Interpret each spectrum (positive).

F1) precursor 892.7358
(875.781, 100),
(573.509, 72),
(597.524, 48) <C40H69O3+>,
(571.507, 28) <C38H67O3+>,
(595.500, 27),
(621.510, 19) <C41H67NO3+•>,
(599.551, 17) <C44H71+>,
(875.041, 14),
(857.724, 10),
(547.520, 8) <C40H67+>,
(593.506, 6),
(311.237, 4) <C22H31O+>,
(874.065, 3),
(337.248, 3),
(623.549, 3),
(876.452, 3),
(601.627, 3),
(285.121, 3),
(575.509, 3),
(619.571, 3),
(267.125, 2),
(574.245, 2),
(335.247, 2),
(611.577, 2)
Annotation: Ion formula probably C57H98NO6+. Elutes at 1590 s.

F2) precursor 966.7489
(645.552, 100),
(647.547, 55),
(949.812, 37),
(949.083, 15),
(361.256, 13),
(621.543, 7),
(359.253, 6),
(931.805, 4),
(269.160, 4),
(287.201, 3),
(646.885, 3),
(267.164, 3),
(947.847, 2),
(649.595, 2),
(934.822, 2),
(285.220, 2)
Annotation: Ion formula probably C63H100NO6+. This scan alone may not settle the call. Elutes at 1571 s.

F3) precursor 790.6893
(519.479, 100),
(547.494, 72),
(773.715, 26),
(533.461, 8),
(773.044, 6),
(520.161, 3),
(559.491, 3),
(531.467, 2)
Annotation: Composition C49H92NO6+; not identified further. This scan alone may not settle the call. Elutes at 1574 s.

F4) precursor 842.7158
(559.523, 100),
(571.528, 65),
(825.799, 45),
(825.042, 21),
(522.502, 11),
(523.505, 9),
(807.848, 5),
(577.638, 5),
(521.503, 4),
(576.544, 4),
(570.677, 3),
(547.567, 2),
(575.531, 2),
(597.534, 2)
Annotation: Ion formula probably C53H96NO6+. This scan alone may not settle the call. Elutes at 1585 s.

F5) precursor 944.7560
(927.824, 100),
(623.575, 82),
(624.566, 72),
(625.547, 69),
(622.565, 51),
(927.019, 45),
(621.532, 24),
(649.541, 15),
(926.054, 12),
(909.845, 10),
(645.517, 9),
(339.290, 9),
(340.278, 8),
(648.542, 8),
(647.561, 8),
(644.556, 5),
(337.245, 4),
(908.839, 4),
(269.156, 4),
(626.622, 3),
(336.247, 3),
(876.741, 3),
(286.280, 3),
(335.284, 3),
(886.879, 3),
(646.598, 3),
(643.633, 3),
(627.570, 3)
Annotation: Ion formula probably C61H100NO6+. The selected precursor is its M+2 isotope peak. Elutes at 1587 s.

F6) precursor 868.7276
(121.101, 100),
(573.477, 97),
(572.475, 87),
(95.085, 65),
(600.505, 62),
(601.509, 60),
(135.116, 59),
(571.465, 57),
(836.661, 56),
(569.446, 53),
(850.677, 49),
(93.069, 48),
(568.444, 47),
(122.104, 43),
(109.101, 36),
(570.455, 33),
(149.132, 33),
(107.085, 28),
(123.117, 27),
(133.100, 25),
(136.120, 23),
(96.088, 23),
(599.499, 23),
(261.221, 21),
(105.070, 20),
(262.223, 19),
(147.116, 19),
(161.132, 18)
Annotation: By mass alone: 161.132 C12H17+, 149.132 C11H17+, 147.116 C11H15+, 135.116 C10H15+, 133.100 C10H13+, 123.117 C9H15+, 121.101 C9H13+, 109.101 C8H13+, 107.085 C8H11+, 105.070 C8H9+, 95.085 C7H11+, 93.069 C7H9+. Elutes at 1575 s.

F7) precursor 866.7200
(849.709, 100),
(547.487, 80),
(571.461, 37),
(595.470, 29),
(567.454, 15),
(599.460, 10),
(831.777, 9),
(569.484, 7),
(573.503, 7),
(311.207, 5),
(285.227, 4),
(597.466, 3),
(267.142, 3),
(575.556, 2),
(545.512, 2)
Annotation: Composition C55H96NO6+; not identified further. Elutes at 1578 s.

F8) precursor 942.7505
(623.502, 100) <C41H67O4+>,
(621.509, 64),
(925.762, 59),
(339.242, 12),
(647.472, 12),
(643.485, 10),
(925.077, 9),
(285.120, 5),
(267.176, 5),
(597.577, 5) <C38H77O4+>,
(907.702, 5),
(625.533, 4) <C45H69O+>,
(335.206, 4),
(645.570, 4),
(337.295, 3),
(269.119, 3),
(361.308, 3),
(595.617, 3)
Annotation: Ion formula probably C61H100NO6+. Class: Glycerolipids. Elutes at 1588 s.

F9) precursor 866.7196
(547.510, 100) <C39H65N+•>,
(849.762, 95),
(601.539, 90) <C36H73O6+>,
(595.517, 26),
(567.495, 21) <C35H67O5+>,
(569.481, 20) <C37H63NO3+•>,
(848.870, 16),
(831.733, 10),
(571.541, 9) <C39H71O2+>,
(599.564, 8),
(545.589, 6),
(285.164, 5) <C22H21+>,
(621.649, 4),
(594.611, 4),
(573.628, 4),
(311.251, 4),
(267.185, 3),
(603.657, 3),
(339.244, 3),
(593.568, 2),
(231.188, 2),
(597.610, 2)
Annotation: Ion formula probably C55H96NO6+. This scan alone may not settle the call. Elutes at 1588 s.

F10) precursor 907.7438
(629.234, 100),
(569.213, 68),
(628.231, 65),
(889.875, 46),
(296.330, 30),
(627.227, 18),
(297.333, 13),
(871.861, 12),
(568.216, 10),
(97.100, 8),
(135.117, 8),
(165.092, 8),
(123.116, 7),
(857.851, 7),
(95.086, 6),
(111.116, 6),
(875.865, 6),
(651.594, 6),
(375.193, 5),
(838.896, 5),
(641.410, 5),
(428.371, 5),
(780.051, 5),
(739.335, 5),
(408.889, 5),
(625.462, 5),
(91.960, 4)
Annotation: Ion formula probably C57H99N2O6+. Another ion of the same compound would help confirm this. Some main peaks are unassigned, so the spectrum may be mixed. Elutes at 1581 s.

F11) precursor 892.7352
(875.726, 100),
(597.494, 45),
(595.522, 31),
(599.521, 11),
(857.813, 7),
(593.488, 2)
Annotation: Composition C57H98NO6+; not identified further. Some main peaks are unassigned, so the spectrum may be mixed. Elutes at 1580 s.

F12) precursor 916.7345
(597.543, 100) <C37H73O5+>,
(899.821, 99),
(595.531, 72) <C40H69NO2+•>,
(621.548, 36) <C42H71NO2+•>,
(899.070, 33),
(619.516, 15) <C38H69NO5+•>,
(617.669, 11),
(881.780, 10),
(623.548, 9),
(645.580, 8) <C42H77O4+>,
(599.565, 6),
(311.350, 6),
(571.623, 5),
(884.981, 5),
(337.249, 5),
(335.338, 4),
(285.198, 4),
(603.524, 4),
(267.242, 3),
(858.840, 3),
(593.641, 3),
(287.238, 2),
(269.207, 2),
(898.130, 2)
Annotation: Ion formula probably C59H98NO6+. Class: Glycerolipids. Elutes at 1573 s.

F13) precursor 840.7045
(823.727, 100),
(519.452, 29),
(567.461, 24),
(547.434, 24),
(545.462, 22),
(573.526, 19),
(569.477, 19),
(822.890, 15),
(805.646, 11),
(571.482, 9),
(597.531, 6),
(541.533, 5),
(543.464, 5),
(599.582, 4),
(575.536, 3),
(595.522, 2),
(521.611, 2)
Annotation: Ion formula probably C53H94NO6+. Elutes at 1575 s.

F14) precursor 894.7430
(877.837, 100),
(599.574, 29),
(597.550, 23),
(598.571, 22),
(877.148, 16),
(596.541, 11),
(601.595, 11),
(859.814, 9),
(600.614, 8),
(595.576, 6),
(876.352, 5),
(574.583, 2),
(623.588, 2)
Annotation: Ion formula probably C57H98NO6+. The selected precursor is its M+2 isotope peak. Elutes at 1583 s.

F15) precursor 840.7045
(521.467, 100),
(823.703, 54) <C53H93NO5+•>,
(575.524, 26) <C34H71O6+>,
(569.489, 16) <C38H65O3+>,
(595.458, 15) <C38H61NO4+•>,
(822.733, 10),
(285.134, 6) <C14H21O6+>,
(573.490, 6),
(545.396, 4),
(567.449, 4),
(541.543, 3),
(805.696, 3),
(519.517, 3),
(571.497, 3),
(267.122, 3),
(311.243, 3),
(547.515, 2)
Annotation: Ion formula probably C53H94NO6+. Elutes at 1584 s.

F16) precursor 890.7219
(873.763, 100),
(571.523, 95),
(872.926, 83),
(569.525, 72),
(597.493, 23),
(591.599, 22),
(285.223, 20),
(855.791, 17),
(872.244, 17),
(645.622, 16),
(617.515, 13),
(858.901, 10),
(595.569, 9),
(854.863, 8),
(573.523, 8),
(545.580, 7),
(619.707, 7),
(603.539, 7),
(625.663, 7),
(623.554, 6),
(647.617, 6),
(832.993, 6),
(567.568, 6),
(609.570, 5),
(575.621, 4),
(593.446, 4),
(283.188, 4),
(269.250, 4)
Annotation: Ion formula probably C57H96NO6+. Elutes at 1577 s.

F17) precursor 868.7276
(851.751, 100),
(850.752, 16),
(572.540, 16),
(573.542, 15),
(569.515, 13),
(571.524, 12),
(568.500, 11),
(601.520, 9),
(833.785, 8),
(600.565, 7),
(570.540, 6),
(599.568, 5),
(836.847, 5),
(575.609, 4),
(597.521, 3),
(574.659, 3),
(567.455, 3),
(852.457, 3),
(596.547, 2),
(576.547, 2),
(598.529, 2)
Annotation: Ion formula probably C55H96NO6+. The selected precursor is its M+2 isotope peak. Elutes at 1575 s.

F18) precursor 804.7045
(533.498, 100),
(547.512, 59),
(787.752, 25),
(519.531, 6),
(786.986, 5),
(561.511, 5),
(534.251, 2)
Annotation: Ion formula probably C50H94NO6+. This scan alone may not settle the call. Elutes at 1591 s.

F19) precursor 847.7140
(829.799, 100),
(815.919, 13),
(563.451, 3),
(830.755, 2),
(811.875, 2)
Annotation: Ion formula probably C56H95O5+. This scan alone may not settle the call. Some main peaks are unassigned, so the spectrum may be mixed. Elutes at 1579 s.

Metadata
Source given for the study: soil microbial community
Instrument: LTQ Orbitrap Velos Pro
Material: arid grassland soil
Method: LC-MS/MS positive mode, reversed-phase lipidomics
Treatment: dry soil, no rewetting
Time: 0 min after wet-up
Study: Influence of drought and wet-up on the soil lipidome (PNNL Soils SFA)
